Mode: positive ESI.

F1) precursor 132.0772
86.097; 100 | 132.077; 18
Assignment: Tentative composition C4H10N3O2+. A better scan would help confirm this. Some main peaks are unassigned, so the spectrum may be mixed. It comes off at 17 s.

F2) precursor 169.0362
83.086; 3 | 96.018; 2 | 109.067; 3 | 124.013; 2 | 126.031; 4 C4H4N3O2+ | 133.031; 2 | 141.041; 13 C4H5N4O2+ | 146.994; 2 | 148.195; 2 | 151.019; 2 | 152.010; 12 | 153.033; 2 | 165.055; 2 | 169.036; 100 C5H5N4O3+ precursor
Assignment: [M+H]+ of C5H4N4O3, probably Uric acid, O=c1[nH]c(=O)c2[nH]c(O)nc2[nH]1. A better scan would help confirm this. Confidence 0.80. It comes off at 25 s.
Possible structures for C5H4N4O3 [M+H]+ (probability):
- Uric acid, O=c1[nH]c(=O)c2[nH]c(O)nc2[nH]1 (80%)
- 2,4-dihydro-1H-pyrazolo[4,3-d]pyrimidine-3,5,7-trione, O=c1[nH]c(=O)c2[nH][nH]c(=O)c2[nH]1 (3%)
- not listed (17%)

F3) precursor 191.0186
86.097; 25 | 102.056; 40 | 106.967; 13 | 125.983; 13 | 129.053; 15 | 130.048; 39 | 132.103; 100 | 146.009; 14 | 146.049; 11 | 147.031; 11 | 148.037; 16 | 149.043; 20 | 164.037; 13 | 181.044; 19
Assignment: No confident formula. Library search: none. It comes off at 28 s.

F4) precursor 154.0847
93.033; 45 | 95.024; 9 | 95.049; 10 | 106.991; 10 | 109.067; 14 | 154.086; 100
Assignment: Tentative composition C6H13NNaO2+. A better scan would help confirm this. It comes off at 29 s.

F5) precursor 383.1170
132.101; 7 | 138.911; 8 | 154.088; 8 | 159.029; 8 C6H7O5+ | 194.985; 8 | 203.053; 100 C6H12NaO6+ | 204.062; 23 | 205.069; 11 C6H14NaO6+ | 222.082; 11 | 226.045; 9 | 231.000; 8 C4H7O11+ | 243.021; 16 | 253.148; 8 | 307.074; 10
Assignment: Tentative composition C12H24NaO12+. A better scan would help confirm this. Confidence 0.83. It comes off at 31 s.

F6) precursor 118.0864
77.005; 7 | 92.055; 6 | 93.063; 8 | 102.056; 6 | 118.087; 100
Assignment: Composition C5H12NO2+; not identified further. It comes off at 32 s.

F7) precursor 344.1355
86.095; 17 | 136.075; 12 C8H10NO+ | 145.048; 11 | 165.049; 17 | 182.058; 16 C9H10O4+• | 182.078; 36 | 202.069; 13 | 280.119; 24 C14H18NO5+ | 298.136; 12 | 308.116; 28 C15H18NO6+ | 316.047; 11 | 326.124; 100 C15H20NO7+ | 327.130; 24 | 344.135; 26 C15H22NO8+ precursor
Assignment: Tentative composition C15H22NO8+. Confidence 0.55. It comes off at 34 s.

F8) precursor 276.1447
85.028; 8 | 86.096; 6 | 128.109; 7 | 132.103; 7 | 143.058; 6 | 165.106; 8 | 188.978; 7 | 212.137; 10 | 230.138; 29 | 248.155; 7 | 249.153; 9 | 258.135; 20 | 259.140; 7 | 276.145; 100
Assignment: Tentative composition C12H22NO6+. It comes off at 38 s.

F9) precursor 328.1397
117.046; 8 | 120.082; 53 C8H10N+ | 132.078; 10 | 143.057; 9 | 166.087; 15 C9H12NO2+ | 186.094; 8 | 196.066; 10 | 203.047; 7 | 247.116; 8 | 264.120; 14 | 292.116; 35 | 293.122; 9 | 310.128; 100 C15H20NO6+ | 311.137; 25 C15H21NO6+•
Assignment: Likely formula C15H21NO7 ([M+H]+, ion C15H22NO7+). Confidence 0.80. It comes off at 41 s.

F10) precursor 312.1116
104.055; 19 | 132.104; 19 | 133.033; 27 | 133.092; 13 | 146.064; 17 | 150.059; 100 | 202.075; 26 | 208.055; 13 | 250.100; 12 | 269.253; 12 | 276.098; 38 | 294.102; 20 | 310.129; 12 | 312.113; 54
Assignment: Tentative composition C11H22NO7S+. It comes off at 44 s.

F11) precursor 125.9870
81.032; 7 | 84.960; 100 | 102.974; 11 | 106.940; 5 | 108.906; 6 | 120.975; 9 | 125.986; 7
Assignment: Probably not a sample metabolite as such: calcium adduct ion, CaC3H4NO2+. Confidence 0.65. It comes off at 45 s.

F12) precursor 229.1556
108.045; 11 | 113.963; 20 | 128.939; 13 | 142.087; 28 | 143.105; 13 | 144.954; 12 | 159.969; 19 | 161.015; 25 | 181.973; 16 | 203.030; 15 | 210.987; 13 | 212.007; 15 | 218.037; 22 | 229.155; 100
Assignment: Tentative composition C11H21N2O3+. A better scan would help confirm this. Some main peaks are unassigned, so the spectrum may be mixed. It comes off at 46 s.

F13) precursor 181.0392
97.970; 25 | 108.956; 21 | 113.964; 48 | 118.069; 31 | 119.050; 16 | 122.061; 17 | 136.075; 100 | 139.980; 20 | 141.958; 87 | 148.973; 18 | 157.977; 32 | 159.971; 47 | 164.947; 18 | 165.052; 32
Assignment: Reads as inorganic or metal-containing ion. A better scan would help confirm this. Confidence 0.78. It comes off at 54 s.

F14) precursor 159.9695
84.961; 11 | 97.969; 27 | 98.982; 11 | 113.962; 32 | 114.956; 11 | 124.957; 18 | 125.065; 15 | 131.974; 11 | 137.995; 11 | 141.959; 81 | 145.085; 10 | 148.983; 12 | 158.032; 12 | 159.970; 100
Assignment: Tentative composition C4H2NO4S+. A better scan would help confirm this. It comes off at 59 s.

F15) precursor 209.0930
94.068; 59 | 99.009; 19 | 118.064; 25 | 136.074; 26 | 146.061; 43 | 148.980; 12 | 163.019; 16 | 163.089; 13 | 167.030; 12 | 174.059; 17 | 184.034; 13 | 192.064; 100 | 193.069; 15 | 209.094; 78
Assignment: Composition C10H13N2O3+; not identified further. A better scan would help confirm this. It comes off at 62 s.

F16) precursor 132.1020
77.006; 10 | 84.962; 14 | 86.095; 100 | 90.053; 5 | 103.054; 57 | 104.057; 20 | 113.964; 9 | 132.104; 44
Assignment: Composition C6H14NO2+; not identified further. A better scan would help confirm this. It comes off at 67 s.

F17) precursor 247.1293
84.047; 6 | 84.959; 9 | 118.086; 45 C5H12NO2+ | 119.093; 12 | 130.049; 6 C5H8NO3+ | 141.958; 7 | 145.003; 7 | 166.083; 8 | 181.040; 10 | 222.935; 6 | 229.123; 6 | 230.102; 26 C10H16NO5+ | 231.110; 5 | 247.130; 100 C10H19N2O5+ precursor
Assignment: Likely formula C10H18N2O5 ([M+H]+, ion C10H19N2O5+). Likely class: Carboxylic acids and derivatives. Confidence 0.78. It comes off at 71 s.
Possible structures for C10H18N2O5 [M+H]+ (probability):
- gamma-glutamylvaline, CC(C)C(NC(=O)CCC(N)C(=O)O)C(=O)O (30%)
- 2-amino-5-[[(1S)-1-carboxybutyl]amino]-5-oxopentanoic acid, CCCC(NC(=O)CCC(N)C(=O)O)C(=O)O (24%)
- not listed (46%)

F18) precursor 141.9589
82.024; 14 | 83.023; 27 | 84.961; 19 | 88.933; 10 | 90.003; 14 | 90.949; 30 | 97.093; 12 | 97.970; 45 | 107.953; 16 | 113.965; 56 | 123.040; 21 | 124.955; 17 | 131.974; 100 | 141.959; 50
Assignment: Reads as inorganic or metal-containing ion. Confidence 0.80. It comes off at 74 s.

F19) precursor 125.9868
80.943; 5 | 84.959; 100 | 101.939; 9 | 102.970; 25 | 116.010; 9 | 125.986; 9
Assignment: Probably not a sample metabolite as such: calcium adduct ion, CaC3H4NO2+. A better scan would help confirm this. Confidence 0.74. It comes off at 75 s.

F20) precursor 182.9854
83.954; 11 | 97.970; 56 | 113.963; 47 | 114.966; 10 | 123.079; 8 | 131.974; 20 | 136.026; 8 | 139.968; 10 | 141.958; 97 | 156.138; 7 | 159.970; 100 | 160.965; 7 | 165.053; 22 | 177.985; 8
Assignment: Reads as inorganic or metal-containing ion. Confidence 0.80. It comes off at 78 s.

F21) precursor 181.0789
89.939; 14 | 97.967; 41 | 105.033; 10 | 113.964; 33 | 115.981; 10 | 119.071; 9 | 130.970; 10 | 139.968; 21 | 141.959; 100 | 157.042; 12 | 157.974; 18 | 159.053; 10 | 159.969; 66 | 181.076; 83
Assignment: Small ions: 119.071 C5H11O3+. No confident formula. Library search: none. It comes off at 79 s.

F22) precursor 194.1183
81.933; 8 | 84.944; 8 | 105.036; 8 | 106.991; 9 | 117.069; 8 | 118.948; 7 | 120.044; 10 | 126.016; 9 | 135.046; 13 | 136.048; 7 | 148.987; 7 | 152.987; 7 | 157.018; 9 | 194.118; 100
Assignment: Likely formula C11H15NO2 ([M+H]+, ion C11H16NO2+). It comes off at 81 s.

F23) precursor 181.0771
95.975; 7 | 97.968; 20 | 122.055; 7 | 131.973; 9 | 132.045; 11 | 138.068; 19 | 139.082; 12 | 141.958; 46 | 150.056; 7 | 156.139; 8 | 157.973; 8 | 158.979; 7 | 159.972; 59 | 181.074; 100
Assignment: No confident formula. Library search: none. It comes off at 81 s.

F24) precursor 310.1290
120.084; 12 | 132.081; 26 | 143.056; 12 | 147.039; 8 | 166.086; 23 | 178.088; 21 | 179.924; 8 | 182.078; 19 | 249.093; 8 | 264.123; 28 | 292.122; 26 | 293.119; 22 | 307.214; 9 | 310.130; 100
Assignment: Tentative composition C15H20NO6+. It comes off at 83 s.

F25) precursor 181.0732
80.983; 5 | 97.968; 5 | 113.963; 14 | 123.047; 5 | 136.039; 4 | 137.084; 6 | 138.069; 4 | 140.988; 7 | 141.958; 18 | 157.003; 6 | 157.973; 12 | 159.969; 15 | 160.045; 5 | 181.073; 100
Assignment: Tentative composition C7H9N4O2+. A better scan would help confirm this. It comes off at 84 s.

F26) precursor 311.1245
84.047; 11 | 123.043; 18 | 136.074; 26 | 152.069; 16 | 165.058; 21 C12H7N+• | 180.091; 11 C9H12N2O2+• | 182.084; 100 C12H10N2+• | 202.857; 10 | 221.032; 11 C10H7NO5+• | 264.078; 14 | 284.991; 12 | 293.109; 10 | 294.099; 24 C14H16NO6+ | 311.122; 39 C14H19N2O6+ precursor
Assignment: Likely Glutamyltyrosine, NC(CCC(=O)NC(Cc1ccc(O)cc1)C(=O)O)C(=O)O or a close isomer (C14H18N2O6, [M+H]+). Likely class: Carboxylic acids and derivatives. Confidence 0.74. It comes off at 86 s.
Possible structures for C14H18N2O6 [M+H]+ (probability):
- Glutamyltyrosine, NC(CCC(=O)NC(Cc1ccc(O)cc1)C(=O)O)C(=O)O (45%)
- alpha-Glutamyl-Tyrosine, NC(CCC(=O)O)C(=O)NC(Cc1ccc(O)cc1)C(=O)O (9%)
- NC(CCC(=O)NC(Cc1cccc(O)c1)C(=O)O)C(=O)O (in silico) (3%)
- not listed (43%)

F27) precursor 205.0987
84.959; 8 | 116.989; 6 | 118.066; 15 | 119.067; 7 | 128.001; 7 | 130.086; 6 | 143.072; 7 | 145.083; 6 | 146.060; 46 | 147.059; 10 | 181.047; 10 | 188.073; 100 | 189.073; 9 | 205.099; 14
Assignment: Likely formula C11H12N2O2 ([M+H]+, ion C11H13N2O2+). It comes off at 86 s.

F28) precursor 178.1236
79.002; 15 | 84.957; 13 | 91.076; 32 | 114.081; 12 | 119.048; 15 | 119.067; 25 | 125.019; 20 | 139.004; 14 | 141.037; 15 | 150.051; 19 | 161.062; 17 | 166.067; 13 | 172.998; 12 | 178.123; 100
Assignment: Tentative composition C11H16NO+. The call may need more than this one scan. Some main peaks are unassigned, so the spectrum may be mixed. It comes off at 86 s.

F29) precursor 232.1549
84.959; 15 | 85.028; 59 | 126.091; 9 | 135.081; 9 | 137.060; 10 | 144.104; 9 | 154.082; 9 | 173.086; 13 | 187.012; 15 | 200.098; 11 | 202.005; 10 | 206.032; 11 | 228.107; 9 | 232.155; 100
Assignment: Tentative composition C11H22NO4+. It comes off at 88 s.

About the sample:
Organism or sample type: Homo sapiens
Instrument: maXis 4G
Preparation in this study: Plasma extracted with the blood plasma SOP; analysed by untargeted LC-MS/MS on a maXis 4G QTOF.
Clinical group: liver cirrhosis
Material: blood plasma
Dataset: Nobel twin study blood plasma
Tags: blood, serum, twins, NAFLD, Cirrhosis
Repository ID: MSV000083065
